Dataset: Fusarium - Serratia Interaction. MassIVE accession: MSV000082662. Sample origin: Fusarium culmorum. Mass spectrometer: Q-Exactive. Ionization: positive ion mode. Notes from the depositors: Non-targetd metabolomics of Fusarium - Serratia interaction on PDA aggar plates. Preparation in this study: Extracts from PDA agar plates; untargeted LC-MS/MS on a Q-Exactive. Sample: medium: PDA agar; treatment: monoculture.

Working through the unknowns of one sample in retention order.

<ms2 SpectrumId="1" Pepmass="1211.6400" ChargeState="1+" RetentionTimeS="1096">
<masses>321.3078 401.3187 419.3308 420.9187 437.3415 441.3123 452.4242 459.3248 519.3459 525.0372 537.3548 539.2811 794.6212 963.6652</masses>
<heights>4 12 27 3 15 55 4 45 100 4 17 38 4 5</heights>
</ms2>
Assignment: Ion formula probably C64H100NaO16S2+. This ion alone may not settle the call. Confidence 0.72.
Assigned peaks: 441.3123 = C30H42NaO+

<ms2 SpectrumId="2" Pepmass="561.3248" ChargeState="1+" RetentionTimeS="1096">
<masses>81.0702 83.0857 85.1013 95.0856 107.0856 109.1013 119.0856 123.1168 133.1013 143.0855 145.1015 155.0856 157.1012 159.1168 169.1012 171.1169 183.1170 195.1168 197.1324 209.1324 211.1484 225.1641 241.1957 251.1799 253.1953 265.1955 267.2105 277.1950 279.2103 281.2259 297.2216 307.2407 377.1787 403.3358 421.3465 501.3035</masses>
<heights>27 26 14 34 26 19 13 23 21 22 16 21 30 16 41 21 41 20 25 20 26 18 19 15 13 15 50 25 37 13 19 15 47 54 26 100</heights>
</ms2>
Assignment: Ion formula probably C32H49O6S+. Confidence 0.67.
Assigned peaks: 81.0702 = C6H9+; 83.0857 = C6H11+; 85.1013 = C6H13+; 95.0856 = C7H11+; 107.0856 = C8H11+; 109.1013 = C8H13+; 119.0856 = C9H11+; 123.1168 = C9H15+; 133.1013 = C10H13+; 143.0855 = C11H11+; 145.1015 = C11H13+; 155.0856 = C12H11+; 157.1012 = C12H13+; 159.1168 = C12H15+; 169.1012 = C13H13+; 171.1169 = C13H15+; 183.1170 = C14H15+; 195.1168 = C15H15+; 197.1324 = C15H17+; 209.1324 = C16H17+; 211.1484 = C16H19+; 225.1641 = C17H21+; 241.1957 = C18H25+; 251.1799 = C19H23+; 253.1953 = C19H25+; 265.1955 = C20H25+; 267.2105 = C20H27+; 277.1950 = C21H25+; 279.2103 = C21H27+; 281.2259 = C21H29+; 297.2216 = C21H29O+; 377.1787 = C21H29O4S+; 403.3358 = C30H43+; 421.3465 = C30H45O+; 501.3035 = C30H45O4S+ (loss of C2H4O2)
Chance of each structure for C32H50O7S [M+H-H2O]+: C=C(CCC(C)C1CC=C2C3=C(C(O)C(OC(C)=O)C21C)C1(C)CCC(OS(=O)(=O)O)C(C)(C)C1CC3)C(C)C 0.11; none of these 0.89

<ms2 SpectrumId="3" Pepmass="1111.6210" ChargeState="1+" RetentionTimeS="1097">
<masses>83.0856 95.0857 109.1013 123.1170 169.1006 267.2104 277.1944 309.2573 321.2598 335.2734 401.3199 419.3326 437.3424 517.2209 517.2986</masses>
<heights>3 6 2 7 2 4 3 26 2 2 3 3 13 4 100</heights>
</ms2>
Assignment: Small ions: 123.1170 C9H15+, 95.0857 C7H11+. Formula: undetermined. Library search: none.

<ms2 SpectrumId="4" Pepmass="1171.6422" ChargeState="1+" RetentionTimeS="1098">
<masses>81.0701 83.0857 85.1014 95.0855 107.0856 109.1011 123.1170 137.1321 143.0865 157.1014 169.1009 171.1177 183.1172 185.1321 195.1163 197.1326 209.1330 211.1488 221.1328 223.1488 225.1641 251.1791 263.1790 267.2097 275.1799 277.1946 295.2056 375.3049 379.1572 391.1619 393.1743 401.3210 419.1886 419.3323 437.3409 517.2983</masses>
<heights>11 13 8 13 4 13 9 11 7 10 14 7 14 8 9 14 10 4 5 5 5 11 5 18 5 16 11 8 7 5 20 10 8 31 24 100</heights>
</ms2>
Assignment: Small ions: 169.1009 C13H13+, 157.1014 C12H13+, 137.1321 C10H17+, 123.1170 C9H15+, 109.1011 C8H13+, 95.0855 C7H11+, 85.1014 C6H13+, 83.0857 C6H11+, 81.0701 C6H9+. Formula: undetermined. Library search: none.

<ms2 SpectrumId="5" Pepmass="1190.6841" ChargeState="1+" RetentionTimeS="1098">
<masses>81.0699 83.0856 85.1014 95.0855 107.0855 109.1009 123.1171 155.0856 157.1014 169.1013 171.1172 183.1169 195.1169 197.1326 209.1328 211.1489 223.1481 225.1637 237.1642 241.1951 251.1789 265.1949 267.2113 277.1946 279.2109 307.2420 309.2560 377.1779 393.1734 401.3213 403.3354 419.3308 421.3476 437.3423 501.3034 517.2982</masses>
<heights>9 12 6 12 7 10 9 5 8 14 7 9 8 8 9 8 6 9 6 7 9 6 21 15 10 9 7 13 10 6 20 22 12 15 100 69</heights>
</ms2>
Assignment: Small ions: 171.1172 C13H15+, 169.1013 C13H13+, 157.1014 C12H13+, 155.0856 C12H11+, 123.1171 C9H15+, 109.1009 C8H13+, 107.0855 C8H11+, 95.0855 C7H11+, 85.1014 C6H13+, 83.0856 C6H11+, 81.0699 C6H9+. Formula: undetermined. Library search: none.

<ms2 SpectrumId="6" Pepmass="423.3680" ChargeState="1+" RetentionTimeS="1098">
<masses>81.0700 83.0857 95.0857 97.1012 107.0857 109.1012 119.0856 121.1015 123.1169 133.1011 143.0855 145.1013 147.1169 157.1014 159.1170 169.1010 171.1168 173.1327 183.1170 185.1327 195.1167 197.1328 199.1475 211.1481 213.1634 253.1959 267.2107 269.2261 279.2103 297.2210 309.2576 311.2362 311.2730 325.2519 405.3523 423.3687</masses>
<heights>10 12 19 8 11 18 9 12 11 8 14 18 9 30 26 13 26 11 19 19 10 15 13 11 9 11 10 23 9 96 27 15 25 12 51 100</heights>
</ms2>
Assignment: Small ions: 173.1327 C13H17+, 171.1168 C13H15+, 169.1010 C13H13+, 159.1170 C12H15+, 157.1014 C12H13+, 147.1169 C11H15+, 145.1013 C11H13+, 143.0855 C11H11+, 133.1011 C10H13+, 123.1169 C9H15+, 121.1015 C9H13+, 119.0856 C9H11+, 109.1012 C8H13+, 107.0857 C8H11+, 97.1012 C7H13+, 95.0857 C7H11+, 83.0857 C6H11+, 81.0700 C6H9+. Formula: undetermined. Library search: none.

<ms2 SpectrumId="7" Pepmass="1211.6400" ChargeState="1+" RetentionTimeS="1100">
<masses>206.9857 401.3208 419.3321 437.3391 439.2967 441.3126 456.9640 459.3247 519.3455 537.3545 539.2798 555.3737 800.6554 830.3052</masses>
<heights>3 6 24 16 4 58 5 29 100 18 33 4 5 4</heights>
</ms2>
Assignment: Ion formula probably C64H100NaO16S2+. This ion alone may not settle the call. Confidence 0.67.
Assigned peaks: 437.3391 = C28H46NaO2+; 439.2967 = C30H40NaO+; 441.3126 = C30H42NaO+

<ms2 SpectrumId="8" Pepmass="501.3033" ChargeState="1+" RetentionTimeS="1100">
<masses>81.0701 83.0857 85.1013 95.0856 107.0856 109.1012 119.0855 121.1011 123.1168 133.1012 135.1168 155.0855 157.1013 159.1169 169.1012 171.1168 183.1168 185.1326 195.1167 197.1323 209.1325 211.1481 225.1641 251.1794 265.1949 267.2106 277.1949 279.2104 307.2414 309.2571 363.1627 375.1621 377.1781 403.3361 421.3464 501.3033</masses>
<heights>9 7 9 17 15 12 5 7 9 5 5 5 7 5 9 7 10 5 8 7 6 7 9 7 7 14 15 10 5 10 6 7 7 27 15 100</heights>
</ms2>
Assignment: Neutral losses: SO3 to 421.3464. Small ions: 171.1168 C13H15+, 169.1012 C13H13+, 159.1169 C12H15+, 157.1013 C12H13+, 155.0855 C12H11+, 135.1168 C10H15+, 133.1012 C10H13+, 123.1168 C9H15+, 121.1011 C9H13+, 119.0855 C9H11+, 109.1012 C8H13+, 107.0856 C8H11+, 95.0856 C7H11+, 85.1013 C6H13+, 83.0857 C6H11+, 81.0701 C6H9+. Candidate ion formulas, none certain: C30H45O4S+ 0.33. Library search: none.

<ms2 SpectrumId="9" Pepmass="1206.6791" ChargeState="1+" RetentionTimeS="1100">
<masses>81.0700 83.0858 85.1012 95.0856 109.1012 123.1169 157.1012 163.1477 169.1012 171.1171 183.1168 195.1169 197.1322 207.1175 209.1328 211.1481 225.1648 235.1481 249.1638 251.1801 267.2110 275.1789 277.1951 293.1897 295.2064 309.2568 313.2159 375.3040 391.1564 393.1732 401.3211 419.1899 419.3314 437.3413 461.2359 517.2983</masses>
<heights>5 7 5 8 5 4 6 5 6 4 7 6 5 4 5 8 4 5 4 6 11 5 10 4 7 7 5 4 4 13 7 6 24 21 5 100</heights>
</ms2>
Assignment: Ion C64H104NO16S2+, likely [2M+NH4]+ of C32H50O8S; structure open. This ion alone may not settle the call. Confidence 0.74.
Assigned peaks: 81.0700 = C6H9+; 83.0858 = C6H11+; 85.1012 = C6H13+; 95.0856 = C7H11+; 109.1012 = C8H13+; 123.1169 = C9H15+; 157.1012 = C12H13+; 163.1477 = C12H19+; 169.1012 = C13H13+; 183.1168 = C14H15+; 195.1169 = C15H15+; 197.1322 = C15H17+; 207.1175 = C16H15+; 209.1328 = C16H17+; 211.1481 = C16H19+; 235.1481 = C18H19+; 251.1801 = C19H23+; 267.2110 = C20H27+; 275.1789 = C21H23+; 277.1951 = C21H25+; 295.2064 = C21H27O+; 309.2568 = C23H33+; 313.2159 = C21H29O2+; 375.3040 = C28H39+; 393.1732 = C21H29O5S+; 401.3211 = C30H41+; 419.3314 = C30H43O+; 437.3413 = C30H45O2+; 461.2359 = C26H37O5S+; 517.2983 = C30H45O5S+

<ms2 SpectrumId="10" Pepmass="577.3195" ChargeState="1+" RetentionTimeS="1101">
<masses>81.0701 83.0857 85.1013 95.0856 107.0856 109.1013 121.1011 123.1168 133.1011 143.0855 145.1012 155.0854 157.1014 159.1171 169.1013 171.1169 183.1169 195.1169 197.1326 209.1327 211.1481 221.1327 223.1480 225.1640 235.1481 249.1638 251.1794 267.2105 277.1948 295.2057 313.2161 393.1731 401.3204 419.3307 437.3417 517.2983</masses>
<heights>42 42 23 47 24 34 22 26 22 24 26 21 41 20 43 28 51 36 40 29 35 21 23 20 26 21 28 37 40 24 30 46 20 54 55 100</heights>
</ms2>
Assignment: Neutral losses: C2H4O2 to 517.2983. Small ions: 171.1169 C13H15+, 169.1013 C13H13+, 159.1171 C12H15+, 157.1014 C12H13+, 155.0854 C12H11+, 145.1012 C11H13+, 143.0855 C11H11+, 133.1011 C10H13+, 123.1168 C9H15+, 121.1011 C9H13+, 109.1013 C8H13+, 107.0856 C8H11+, 95.0856 C7H11+, 85.1013 C6H13+, 83.0857 C6H11+, 81.0701 C6H9+. Candidate ion formulas, none certain: C32H49O7S+ 0.12. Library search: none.

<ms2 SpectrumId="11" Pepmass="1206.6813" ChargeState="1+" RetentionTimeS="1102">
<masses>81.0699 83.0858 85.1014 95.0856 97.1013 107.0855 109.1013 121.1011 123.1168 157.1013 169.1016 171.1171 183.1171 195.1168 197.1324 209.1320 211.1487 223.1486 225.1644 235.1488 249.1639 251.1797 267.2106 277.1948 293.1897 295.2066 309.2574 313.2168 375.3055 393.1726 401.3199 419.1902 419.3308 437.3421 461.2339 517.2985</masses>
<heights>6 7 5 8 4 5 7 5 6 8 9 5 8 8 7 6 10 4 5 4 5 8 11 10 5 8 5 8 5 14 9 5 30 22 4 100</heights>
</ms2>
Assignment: Ion formula probably C64H104NO16S2+. This ion alone may not settle the call. Confidence 0.73.
Assigned peaks: 81.0699 = C6H9+; 83.0858 = C6H11+; 85.1014 = C6H13+; 95.0856 = C7H11+; 97.1013 = C7H13+; 107.0855 = C8H11+; 109.1013 = C8H13+; 121.1011 = C9H13+; 123.1168 = C9H15+; 157.1013 = C12H13+; 169.1016 = C13H13+; 171.1171 = C13H15+; 183.1171 = C14H15+; 195.1168 = C15H15+; 197.1324 = C15H17+; 209.1320 = C16H17+; 211.1487 = C16H19+; 223.1486 = C17H19+; 225.1644 = C17H21+; 235.1488 = C18H19+; 249.1639 = C19H21+; 251.1797 = C19H23+; 267.2106 = C20H27+; 277.1948 = C21H25+; 293.1897 = C21H25O+; 295.2066 = C21H27O+; 309.2574 = C23H33+; 313.2168 = C21H29O2+; 375.3055 = C28H39+; 393.1726 = C21H29O5S+; 401.3199 = C30H41+; 419.3308 = C30H43O+; 437.3421 = C30H45O2+; 517.2985 = C30H45O5S+

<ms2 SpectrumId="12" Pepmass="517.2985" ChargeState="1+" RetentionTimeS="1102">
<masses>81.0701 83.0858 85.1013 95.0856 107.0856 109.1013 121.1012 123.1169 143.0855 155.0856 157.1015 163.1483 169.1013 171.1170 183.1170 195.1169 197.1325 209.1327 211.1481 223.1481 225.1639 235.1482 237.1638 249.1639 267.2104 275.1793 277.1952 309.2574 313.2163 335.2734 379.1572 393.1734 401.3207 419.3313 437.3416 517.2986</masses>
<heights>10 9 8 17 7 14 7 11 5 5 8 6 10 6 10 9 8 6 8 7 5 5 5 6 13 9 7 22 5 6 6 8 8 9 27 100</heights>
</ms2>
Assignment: Neutral losses: SO3 to 437.3416. Candidate ion formulas, none certain: C30H45O5S+ 0.85. If C30H45O5S+: fragments: 437.3416 C30H45O2+, 419.3313 C30H43O+, 393.1734 C21H29O5S+, 379.1572 C20H27O5S+, 335.2734 C25H35+, 313.2163 C21H29O2+, 309.2574 C23H33+, 277.1952 C21H25+, 275.1793 C21H23+, 267.2104 C20H27+, 249.1639 C19H21+, 237.1638 C18H21+, 235.1482 C18H19+, 225.1639 C17H21+, 223.1481 C17H19+, 211.1481 C16H19+, 209.1327 C16H17+, 197.1325 C15H17+, 195.1169 C15H15+, 183.1170 C14H15+, 171.1170 C13H15+, 169.1013 C13H13+, 163.1483 C12H19+, 157.1015 C12H13+, 155.0856 C12H11+, 143.0855 C11H11+, 123.1169 C9H15+, 121.1012 C9H13+, 109.1013 C8H13+, 107.0856 C8H11+, 95.0856 C7H11+, 85.1013 C6H13+, 83.0858 C6H11+, 81.0701 C6H9+. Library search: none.

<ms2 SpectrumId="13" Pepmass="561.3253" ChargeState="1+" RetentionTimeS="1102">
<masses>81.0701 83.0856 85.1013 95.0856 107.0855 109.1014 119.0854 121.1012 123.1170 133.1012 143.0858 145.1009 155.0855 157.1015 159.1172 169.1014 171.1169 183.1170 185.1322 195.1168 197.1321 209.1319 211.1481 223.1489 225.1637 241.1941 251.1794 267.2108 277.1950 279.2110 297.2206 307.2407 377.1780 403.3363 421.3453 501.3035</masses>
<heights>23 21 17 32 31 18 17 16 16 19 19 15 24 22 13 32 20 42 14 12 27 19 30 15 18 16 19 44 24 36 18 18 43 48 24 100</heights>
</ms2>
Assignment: Ion formula probably C32H49O6S+. Confidence 0.67.
Assigned peaks: 81.0701 = C6H9+; 83.0856 = C6H11+; 85.1013 = C6H13+; 95.0856 = C7H11+; 107.0855 = C8H11+; 109.1014 = C8H13+; 119.0854 = C9H11+; 121.1012 = C9H13+; 123.1170 = C9H15+; 133.1012 = C10H13+; 143.0858 = C11H11+; 145.1009 = C11H13+; 155.0855 = C12H11+; 157.1015 = C12H13+; 159.1172 = C12H15+; 169.1014 = C13H13+; 171.1169 = C13H15+; 183.1170 = C14H15+; 185.1322 = C14H17+; 195.1168 = C15H15+; 197.1321 = C15H17+; 209.1319 = C16H17+; 211.1481 = C16H19+; 223.1489 = C17H19+; 225.1637 = C17H21+; 251.1794 = C19H23+; 267.2108 = C20H27+; 277.1950 = C21H25+; 279.2110 = C21H27+; 297.2206 = C21H29O+; 377.1780 = C21H29O4S+; 403.3363 = C30H43+; 421.3453 = C30H45O+; 501.3035 = C30H45O4S+ (loss of C2H4O2)
Chance of each structure for C32H50O7S [M+H-H2O]+: C=C(CCC(C)C1CC=C2C3=C(C(O)C(OC(C)=O)C21C)C1(C)CCC(OS(=O)(=O)O)C(C)(C)C1CC3)C(C)C 0.11; none of these 0.89

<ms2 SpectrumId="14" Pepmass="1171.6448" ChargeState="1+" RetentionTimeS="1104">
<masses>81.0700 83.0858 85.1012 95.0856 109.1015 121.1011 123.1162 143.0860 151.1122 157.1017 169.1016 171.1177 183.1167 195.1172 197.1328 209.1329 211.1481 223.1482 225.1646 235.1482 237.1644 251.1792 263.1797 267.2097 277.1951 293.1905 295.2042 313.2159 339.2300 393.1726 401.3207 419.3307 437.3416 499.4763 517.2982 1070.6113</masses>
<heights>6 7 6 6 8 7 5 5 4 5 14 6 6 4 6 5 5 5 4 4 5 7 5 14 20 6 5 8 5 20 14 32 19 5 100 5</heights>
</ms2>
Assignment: Small ions: 169.1016 C13H13+, 143.0860 C11H11+, 121.1011 C9H13+, 109.1015 C8H13+, 95.0856 C7H11+, 85.1012 C6H13+, 83.0858 C6H11+, 81.0700 C6H9+. Formula: undetermined. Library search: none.

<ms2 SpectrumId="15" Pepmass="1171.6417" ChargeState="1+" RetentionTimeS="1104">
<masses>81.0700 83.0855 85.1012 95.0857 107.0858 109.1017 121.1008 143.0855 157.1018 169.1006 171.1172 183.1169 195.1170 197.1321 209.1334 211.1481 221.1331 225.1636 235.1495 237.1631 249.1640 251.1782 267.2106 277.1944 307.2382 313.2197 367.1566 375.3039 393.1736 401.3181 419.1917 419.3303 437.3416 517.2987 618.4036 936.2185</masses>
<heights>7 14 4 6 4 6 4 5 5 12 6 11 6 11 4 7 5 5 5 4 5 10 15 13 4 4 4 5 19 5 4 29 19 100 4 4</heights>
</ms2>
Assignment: Small ions: 171.1172 C13H15+, 109.1017 C8H13+, 95.0857 C7H11+, 83.0855 C6H11+, 81.0700 C6H9+. Formula: undetermined. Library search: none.

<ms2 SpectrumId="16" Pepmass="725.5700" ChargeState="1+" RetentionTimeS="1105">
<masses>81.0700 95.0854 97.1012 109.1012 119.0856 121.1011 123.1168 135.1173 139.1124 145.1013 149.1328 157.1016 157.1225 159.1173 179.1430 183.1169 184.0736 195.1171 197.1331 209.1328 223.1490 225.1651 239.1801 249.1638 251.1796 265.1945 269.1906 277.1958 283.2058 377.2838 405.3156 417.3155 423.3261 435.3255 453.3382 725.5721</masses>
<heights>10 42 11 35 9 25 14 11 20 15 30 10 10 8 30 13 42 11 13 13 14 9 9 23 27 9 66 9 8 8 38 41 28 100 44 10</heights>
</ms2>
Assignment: Small ions: 159.1173 C12H15+, 157.1225 C9H17O2+, 157.1016 C12H13+, 149.1328 C11H17+, 145.1013 C11H13+, 139.1124 C9H15O+, 135.1173 C10H15+, 123.1168 C9H15+, 121.1011 C9H13+, 119.0856 C9H11+, 109.1012 C8H13+, 97.1012 C7H13+, 95.0854 C7H11+, 81.0700 C6H9+. Candidate ion formulas, none certain: C46H77O6+ 0.19. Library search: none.
